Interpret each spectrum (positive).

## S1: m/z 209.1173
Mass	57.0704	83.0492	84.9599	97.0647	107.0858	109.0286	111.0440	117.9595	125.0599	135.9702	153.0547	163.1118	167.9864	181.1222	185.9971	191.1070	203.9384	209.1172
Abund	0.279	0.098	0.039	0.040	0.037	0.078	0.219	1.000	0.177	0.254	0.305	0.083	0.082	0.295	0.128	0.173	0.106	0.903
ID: Tentative composition C12H17O3+. Retention 6.0 min.

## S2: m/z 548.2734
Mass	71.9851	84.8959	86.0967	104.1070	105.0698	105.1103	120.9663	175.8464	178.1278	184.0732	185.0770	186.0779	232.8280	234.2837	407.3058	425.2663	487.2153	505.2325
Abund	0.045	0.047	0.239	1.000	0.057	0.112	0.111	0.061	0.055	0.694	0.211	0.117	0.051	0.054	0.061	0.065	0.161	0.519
label	-	-	C5H12N+	C5H14NO+	C8H9+	-	-	-	-	-	-	-	-	-	-	-	-	C25H39NaO7P+ (C2H5N lost)
ID: A weak lead: LPE 22:6, C27H44NO7P, [M+Na]+. Estimated probability 0.56. Retention 6.0 min.

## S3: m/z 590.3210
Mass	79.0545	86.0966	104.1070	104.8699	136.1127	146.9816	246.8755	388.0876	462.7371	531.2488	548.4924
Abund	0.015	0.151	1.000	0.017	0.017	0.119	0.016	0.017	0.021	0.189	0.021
label	-	C5H12N+	C5H14NO+	-	-	C2H5NaO4P+	-	-	-	C27H41NaO7P+ (C3H9N lost)	-
ID: A weak lead: LPC 22:6, C30H50NO7P, [M+Na]+. Estimated probability 0.60. Retention 6.0 min.

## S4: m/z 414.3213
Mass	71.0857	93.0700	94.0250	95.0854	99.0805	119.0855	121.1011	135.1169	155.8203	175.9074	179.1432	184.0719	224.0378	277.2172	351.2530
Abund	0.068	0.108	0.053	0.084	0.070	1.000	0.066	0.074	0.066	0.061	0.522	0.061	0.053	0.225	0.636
label	C5H11+	C7H9+	-	C7H11+	C6H11O+	C9H11+	C9H13+	C10H15+	-	-	C12H19O+	-	-	-	C21H35O4+ (C2H9NO lost)
ID: Tentative composition C23H44NO5+. Estimated probability 0.65. Retention 6.0 min.

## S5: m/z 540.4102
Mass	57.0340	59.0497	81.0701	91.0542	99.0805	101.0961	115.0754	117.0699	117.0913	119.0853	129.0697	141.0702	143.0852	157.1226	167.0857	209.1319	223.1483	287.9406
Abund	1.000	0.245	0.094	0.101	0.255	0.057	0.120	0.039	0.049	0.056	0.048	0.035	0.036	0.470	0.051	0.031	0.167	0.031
label	C3H5O+	C3H7O+	C6H9+	C7H7+	C6H11O+	C6H13O+	C6H11O2+	-	C6H13O2+	C9H11+	C10H9+	-	-	C9H17O2+	C13H11+	-	C17H19+	-
ID: C27H58NO9+; most likely C27H54O9 as [M+NH4]+. No structure assigned. Class: Organooxygen compounds. Estimated probability 0.86. Retention 6.1 min.
Possible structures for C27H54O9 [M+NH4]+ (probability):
C=CCOCC(C)OCC(C)OCC(C)OCC(C)OCC(C)OCC(C)OCC(C)OCC(C)O (in silico), p=19%
C=CCOC(C)COC(C)COC(C)COC(C)COC(C)COC(C)COC(C)COC(C)CO (in silico), p=3%
something else, p=78%

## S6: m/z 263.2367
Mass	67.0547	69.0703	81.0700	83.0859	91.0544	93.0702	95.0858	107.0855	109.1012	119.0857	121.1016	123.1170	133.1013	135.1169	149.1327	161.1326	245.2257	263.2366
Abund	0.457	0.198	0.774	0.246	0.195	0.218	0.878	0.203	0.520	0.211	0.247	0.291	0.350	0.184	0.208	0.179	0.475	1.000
label	C5H7+	C5H9+	C6H9+	C6H11+	C7H7+	C7H9+	C7H11+	C8H11+	C8H13+	C9H11+	C9H13+	C9H15+	C10H13+	C10H15+	C11H17+	C12H17+	C18H29+ (H2O lost)	C18H31O+ precursor
ID: The ion is C18H31O+. Class: Fatty Acyls. Estimated probability 1.00. Retention 6.1 min.

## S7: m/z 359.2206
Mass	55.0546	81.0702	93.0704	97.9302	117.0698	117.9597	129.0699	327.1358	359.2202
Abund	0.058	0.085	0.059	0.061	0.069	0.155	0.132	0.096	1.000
label	C4H7+	C6H9+	C7H9+	-	C9H9+	-	C10H9+	-	C22H31O4+ precursor
ID: Tentative composition C22H31O4+. Estimated probability 0.56. Retention 6.1 min.
Possible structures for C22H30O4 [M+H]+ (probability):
CCC=CCC=CCC(O)CC=C1C(=O)C=CC1CC=CCCC(=O)O, p=11%
something else, p=89%

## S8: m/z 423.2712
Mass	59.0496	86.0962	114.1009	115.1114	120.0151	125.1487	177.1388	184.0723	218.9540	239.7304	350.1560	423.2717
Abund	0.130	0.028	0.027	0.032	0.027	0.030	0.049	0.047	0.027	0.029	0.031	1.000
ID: Low-mass fragments fit 86.0962 C5H12N+, 59.0496 C3H7O+. Formula: undetermined. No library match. Retention 6.1 min.

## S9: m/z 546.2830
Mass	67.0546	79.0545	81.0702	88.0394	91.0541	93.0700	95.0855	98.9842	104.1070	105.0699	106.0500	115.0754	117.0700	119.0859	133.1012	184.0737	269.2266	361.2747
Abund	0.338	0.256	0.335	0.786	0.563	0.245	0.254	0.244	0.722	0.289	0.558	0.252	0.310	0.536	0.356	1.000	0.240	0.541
label	C5H7+	C6H7+	C6H9+	C3H6NO2+	C7H7+	C7H9+	C7H11+	H4O4P+	C5H14NO+	C8H9+	C3H8NO3+	C6H11O2+	C9H9+	C9H11+	C10H13+	C5H15NO4P+	C20H29+	C23H37O3+
ID: A weak lead: LPS 20:4, C26H44NO9P, [M+H]+. Estimated probability 0.56. Retention 6.1 min.

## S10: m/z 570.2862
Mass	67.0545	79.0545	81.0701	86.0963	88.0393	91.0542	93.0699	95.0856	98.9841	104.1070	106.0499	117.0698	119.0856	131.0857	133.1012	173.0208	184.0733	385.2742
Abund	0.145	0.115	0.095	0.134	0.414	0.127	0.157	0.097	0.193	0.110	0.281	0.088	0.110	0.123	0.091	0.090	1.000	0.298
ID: Low-mass fragments fit 133.1012 C10H13+, 131.0857 C10H11+, 119.0856 C9H11+, 117.0698 C9H9+, 106.0499 C3H8NO3+, 104.1070 C5H14NO+, 95.0856 C7H11+, 93.0699 C7H9+, 91.0542 C7H7+, 88.0393 C3H6NO2+, 86.0963 C5H12N+, 81.0701 C6H9+, 79.0545 C6H7+, 67.0545 C5H7+. Formula: undetermined. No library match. Retention 6.1 min.

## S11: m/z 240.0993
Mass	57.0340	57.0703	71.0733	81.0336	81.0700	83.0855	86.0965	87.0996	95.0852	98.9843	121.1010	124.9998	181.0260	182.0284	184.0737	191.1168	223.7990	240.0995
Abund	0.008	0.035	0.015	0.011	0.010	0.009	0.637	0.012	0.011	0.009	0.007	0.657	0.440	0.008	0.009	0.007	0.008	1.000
label	-	C4H9+	-	-	-	-	C5H12N+	-	-	-	-	C2H6O4P+	C5H10O5P+ (C3H9N lost)	-	-	-	-	C8H19NO5P+ precursor
ID: Tentatively C[N+](C)(C)CCOP(=O)(O)OCCC=O or a related isomer (C8H19NO5P, [M]+). Estimated probability 0.50. Retention 6.1 min.
Possible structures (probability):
Glycero-3-phosphocholine, C[N+](C)(C)CCOP(=O)([O-])OCC(O)CO as [M+H-H2O]+, p=30%
C[N+](C)(C)CCOP(=O)(O)OCCC=O as [M]+, p=21%
C[N+](C)(C)CCOP(=O)([O-])OCC1CO1 as [M+H]+, p=6%
2-oxopropyl 2-(trimethylazaniumyl)ethyl phosphate, CC(=O)COP(=O)([O-])OCC[N+](C)(C)C as [M]+, p=6%
something else, p=37%

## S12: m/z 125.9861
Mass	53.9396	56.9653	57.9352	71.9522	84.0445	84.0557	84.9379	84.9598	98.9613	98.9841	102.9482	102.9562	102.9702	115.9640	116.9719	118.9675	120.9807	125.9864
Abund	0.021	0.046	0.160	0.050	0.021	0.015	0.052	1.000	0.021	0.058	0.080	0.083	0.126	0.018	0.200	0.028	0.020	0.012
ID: Likely inorganic or metal-containing ion. Estimated probability 0.80. Retention 6.1 min.

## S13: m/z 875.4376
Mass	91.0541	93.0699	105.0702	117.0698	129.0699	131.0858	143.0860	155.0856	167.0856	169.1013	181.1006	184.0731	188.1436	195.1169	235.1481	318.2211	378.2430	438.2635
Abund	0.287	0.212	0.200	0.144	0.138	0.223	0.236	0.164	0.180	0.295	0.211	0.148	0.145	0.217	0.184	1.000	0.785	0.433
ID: Low-mass fragments fit 169.1013 C13H13+, 155.0856 C12H11+, 143.0860 C11H11+, 131.0858 C10H11+, 129.0699 C10H9+, 117.0698 C9H9+, 105.0702 C8H9+, 93.0699 C7H9+, 91.0541 C7H7+. Formula: undetermined. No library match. Retention 6.1 min.

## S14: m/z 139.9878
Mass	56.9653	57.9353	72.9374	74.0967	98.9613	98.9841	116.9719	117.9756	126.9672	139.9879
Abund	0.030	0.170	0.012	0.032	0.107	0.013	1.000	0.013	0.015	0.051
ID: Likely inorganic or metal-containing ion. A better scan would help confirm this. Estimated probability 0.78. Retention 6.1 min.

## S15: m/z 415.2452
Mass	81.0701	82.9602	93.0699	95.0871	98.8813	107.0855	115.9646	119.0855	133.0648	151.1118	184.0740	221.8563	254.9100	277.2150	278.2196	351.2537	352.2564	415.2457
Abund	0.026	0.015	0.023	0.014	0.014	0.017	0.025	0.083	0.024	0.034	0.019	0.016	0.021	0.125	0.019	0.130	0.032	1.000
label	C6H9+	-	C7H9+	-	-	C8H11+	-	C9H11+	C9H9O+	C10H15O+	C9H12O4+•	-	-	C16H30NaO2+	-	C21H35O4+ (C2HNaO lost)	-	C23H36NaO5+ precursor
ID: Tentative composition C23H36NaO5+. A better scan would help confirm this. Estimated probability 0.70. Retention 6.1 min.

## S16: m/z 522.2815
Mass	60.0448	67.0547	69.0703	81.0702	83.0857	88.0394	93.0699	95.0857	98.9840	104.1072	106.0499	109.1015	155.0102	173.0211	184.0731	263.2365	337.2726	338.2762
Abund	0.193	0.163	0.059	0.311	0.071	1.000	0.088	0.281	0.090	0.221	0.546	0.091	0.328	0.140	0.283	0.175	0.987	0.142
label	C2H6NO+	C5H7+	C5H9+	C6H9+	C6H11+	C3H6NO2+	C7H9+	C7H11+	H4O4P+	C5H14NO+	C3H8NO3+	C8H13+	C3H8O5P+	C3H10O6P+	C5H15NO4P+	C18H31O+	C21H37O3+	-
ID: A weak lead: LPS 18:2, C24H44NO9P, [M+H]+. Estimated probability 0.64. Retention 6.1 min.

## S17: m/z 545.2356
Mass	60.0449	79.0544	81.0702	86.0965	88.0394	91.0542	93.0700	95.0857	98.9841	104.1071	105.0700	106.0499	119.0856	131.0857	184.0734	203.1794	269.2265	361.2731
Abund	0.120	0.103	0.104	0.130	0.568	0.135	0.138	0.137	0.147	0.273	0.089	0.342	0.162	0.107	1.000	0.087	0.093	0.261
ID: Low-mass fragments fit 131.0857 C10H11+, 119.0856 C9H11+, 106.0499 C3H8NO3+, 105.0700 C8H9+, 104.1071 C5H14NO+, 95.0857 C7H11+, 93.0700 C7H9+, 91.0542 C7H7+, 88.0394 C3H6NO2+, 86.0965 C5H12N+, 81.0702 C6H9+, 79.0544 C6H7+, 60.0449 C2H6NO+. Formula: undetermined. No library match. Retention 6.1 min.

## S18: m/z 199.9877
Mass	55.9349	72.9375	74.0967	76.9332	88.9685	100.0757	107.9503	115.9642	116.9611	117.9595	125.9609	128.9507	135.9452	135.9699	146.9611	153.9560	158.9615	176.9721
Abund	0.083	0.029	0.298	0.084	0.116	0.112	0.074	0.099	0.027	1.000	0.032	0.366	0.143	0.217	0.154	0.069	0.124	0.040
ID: Likely inorganic or metal-containing ion. Estimated probability 0.80. Retention 6.1 min.

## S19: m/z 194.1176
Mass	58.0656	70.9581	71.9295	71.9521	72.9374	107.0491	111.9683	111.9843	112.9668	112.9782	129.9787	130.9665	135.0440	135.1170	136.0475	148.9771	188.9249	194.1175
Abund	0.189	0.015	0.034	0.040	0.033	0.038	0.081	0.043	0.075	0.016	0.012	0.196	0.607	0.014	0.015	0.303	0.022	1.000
label	C3H8N+	-	-	-	-	C7H7O+ (C4H9NO lost)	-	-	-	-	-	-	C8H7O2+ (C3H9N lost)	-	-	-	-	C11H16NO2+ precursor
ID: [M]+ of C11H16NO2; best candidate, uncertain: (4-carboxyphenyl)methyl-trimethylazanium, C[N+](C)(C)Cc1ccc(C(=O)O)cc1. Estimated probability 0.52. Retention 6.2 min.
Possible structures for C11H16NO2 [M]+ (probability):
(4-carboxyphenyl)methyl-trimethylazanium, C[N+](C)(C)Cc1ccc(C(=O)O)cc1, p=52%
something else, p=48%

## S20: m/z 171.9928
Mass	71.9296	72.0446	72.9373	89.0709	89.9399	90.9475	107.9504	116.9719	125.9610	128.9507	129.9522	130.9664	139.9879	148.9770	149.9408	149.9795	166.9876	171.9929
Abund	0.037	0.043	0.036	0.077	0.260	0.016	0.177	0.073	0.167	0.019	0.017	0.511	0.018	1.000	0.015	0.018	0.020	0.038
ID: Likely inorganic or metal-containing ion. Estimated probability 0.80. Retention 6.2 min.

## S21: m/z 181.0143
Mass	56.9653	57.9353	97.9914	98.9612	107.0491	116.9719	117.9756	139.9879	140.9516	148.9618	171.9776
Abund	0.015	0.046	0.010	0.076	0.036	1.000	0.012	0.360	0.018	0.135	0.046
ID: Likely inorganic or metal-containing ion. Estimated probability 0.80. Retention 6.2 min.

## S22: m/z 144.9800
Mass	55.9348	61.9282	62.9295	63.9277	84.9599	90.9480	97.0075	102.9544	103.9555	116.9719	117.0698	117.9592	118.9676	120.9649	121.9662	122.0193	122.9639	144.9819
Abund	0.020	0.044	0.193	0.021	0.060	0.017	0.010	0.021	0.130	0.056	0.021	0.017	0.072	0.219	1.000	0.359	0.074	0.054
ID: Likely inorganic or metal-containing ion. Estimated probability 0.80. Retention 6.2 min.

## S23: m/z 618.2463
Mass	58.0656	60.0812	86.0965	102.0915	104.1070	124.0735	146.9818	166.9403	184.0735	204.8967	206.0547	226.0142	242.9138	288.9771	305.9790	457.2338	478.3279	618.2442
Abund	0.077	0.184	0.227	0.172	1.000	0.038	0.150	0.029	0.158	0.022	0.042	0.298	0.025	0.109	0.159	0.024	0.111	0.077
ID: Low-mass fragments fit 104.1070 C5H14NO+, 102.0915 C5H12NO+, 86.0965 C5H12N+, 60.0812 C3H10N+, 58.0656 C3H8N+. Formula: undetermined. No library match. Retention 6.2 min.

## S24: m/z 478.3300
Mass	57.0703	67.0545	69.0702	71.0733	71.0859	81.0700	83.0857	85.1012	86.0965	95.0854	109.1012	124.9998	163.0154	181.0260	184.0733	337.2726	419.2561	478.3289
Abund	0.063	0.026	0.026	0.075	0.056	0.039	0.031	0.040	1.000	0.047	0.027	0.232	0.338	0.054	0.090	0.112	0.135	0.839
label	C4H9+	-	-	-	C5H11+	-	-	C6H13+	C5H12N+	C7H11+	-	C2H6O4P+	C5H8O4P+	C5H10O5P+	C5H15NO4P+	C21H37O3+	C21H40O6P+ (C3H9N lost)	C24H49NO6P+ precursor
ID: Likely the lipid LPC 16:0 (C24H50NO7P, [M+H-H2O]+). Estimated probability 0.81. Retention 6.2 min.

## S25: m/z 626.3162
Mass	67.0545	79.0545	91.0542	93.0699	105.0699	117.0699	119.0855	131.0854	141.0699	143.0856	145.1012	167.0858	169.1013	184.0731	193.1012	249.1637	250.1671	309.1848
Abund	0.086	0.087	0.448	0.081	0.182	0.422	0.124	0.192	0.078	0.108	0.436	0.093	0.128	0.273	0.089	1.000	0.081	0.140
label	C5H7+	C6H7+	C7H7+	C7H9+	C8H9+	C9H9+	C9H11+	C10H11+	C11H9+	C11H11+	C11H13+	C13H11+	C13H13+	C9H12O4+•	C15H13+	C19H21+	-	C21H25O2+
ID: Tentative composition C31H48NO12+. Estimated probability 0.78. Retention 6.3 min.

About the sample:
Sample origin: Mus musculus
Instrument: Q Exactive
Preparation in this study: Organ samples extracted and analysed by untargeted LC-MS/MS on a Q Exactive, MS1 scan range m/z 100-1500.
Sex: female
Material: lung
Project: ABX 3D Mouse Plates 22-28
MassIVE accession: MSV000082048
